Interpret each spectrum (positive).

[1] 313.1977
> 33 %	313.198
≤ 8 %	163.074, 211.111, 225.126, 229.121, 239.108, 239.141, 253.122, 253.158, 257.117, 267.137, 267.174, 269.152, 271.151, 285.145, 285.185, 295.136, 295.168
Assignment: Ion formula C15H30NaO5+; adduct and structure open. Another ion of the same compound would help confirm this. Observed at 6.8 min.

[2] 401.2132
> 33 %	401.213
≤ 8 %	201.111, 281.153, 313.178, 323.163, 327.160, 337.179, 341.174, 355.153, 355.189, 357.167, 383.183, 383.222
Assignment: Ion formula C18H34NaO8+; adduct and structure open. Another ion of the same compound would help confirm this. Observed at 6.8 min.

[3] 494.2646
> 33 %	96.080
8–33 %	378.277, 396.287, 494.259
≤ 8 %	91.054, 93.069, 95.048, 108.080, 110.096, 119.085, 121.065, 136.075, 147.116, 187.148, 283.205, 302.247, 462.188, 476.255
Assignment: Precursor loses H3PO4 to 396.287. Small ions: 96.080 C6H10N+, 95.048 C6H7O+. Observed at 6.8 min.

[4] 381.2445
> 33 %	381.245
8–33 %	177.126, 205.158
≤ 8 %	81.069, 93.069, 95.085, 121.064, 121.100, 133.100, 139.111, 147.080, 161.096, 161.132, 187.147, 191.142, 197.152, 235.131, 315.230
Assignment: Small ions: 139.111 C9H15O+, 133.100 C10H13+, 121.100 C9H13+, 121.064 C8H9O+, 95.085 C7H11+, 93.069 C7H9+, 81.069 C6H9+. Candidate ion formulas, none certain: C22H37O3S+ (score 0.33, explains 86%). Observed at 6.9 min.

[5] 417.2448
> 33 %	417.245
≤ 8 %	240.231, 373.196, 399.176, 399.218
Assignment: Ion formula C19H38NaO8+; adduct and structure open. This scan alone may not settle the call. Observed at 7.0 min.

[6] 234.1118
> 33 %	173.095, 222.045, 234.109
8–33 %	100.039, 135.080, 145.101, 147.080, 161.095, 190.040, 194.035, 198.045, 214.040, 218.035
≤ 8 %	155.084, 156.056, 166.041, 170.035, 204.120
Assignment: C13H16NO3+; most likely C13H15NO3 as [M+H]+. No structure assigned. (p = 0.87). Observed at 7.0 min.
Peak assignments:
  234.109: precursor
  173.095: C12H13O+ (CH3NO2 lost)
  161.095: C11H13O+ (C2H3NO2 lost)
  155.084: C12H11+ (CH5NO3 lost)
  147.080: C10H11O+ (C3H5NO2 lost)
  145.101: C11H13+ (C2H3NO3 lost)
  135.080: C9H11O+ (C4H5NO2 lost)
  100.039: C4H6NO2+

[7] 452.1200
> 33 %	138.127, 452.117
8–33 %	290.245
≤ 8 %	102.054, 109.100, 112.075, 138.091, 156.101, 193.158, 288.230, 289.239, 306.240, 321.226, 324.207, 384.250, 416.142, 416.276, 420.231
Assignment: Precursor loses HCl to 416.142. Small ions: 156.101 C8H14NO2+, 138.127 C9H16N+. Observed at 7.0 min.

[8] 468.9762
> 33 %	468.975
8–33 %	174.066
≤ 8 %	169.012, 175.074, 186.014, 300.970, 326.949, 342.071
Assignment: Candidate ion formulas, none certain: C15H11NaO14P+ (score 0.35, explains 91%). Observed at 7.0 min.

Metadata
Source given for the study: environmental samples
MS platform: LTQ Orbitrap Elite
Study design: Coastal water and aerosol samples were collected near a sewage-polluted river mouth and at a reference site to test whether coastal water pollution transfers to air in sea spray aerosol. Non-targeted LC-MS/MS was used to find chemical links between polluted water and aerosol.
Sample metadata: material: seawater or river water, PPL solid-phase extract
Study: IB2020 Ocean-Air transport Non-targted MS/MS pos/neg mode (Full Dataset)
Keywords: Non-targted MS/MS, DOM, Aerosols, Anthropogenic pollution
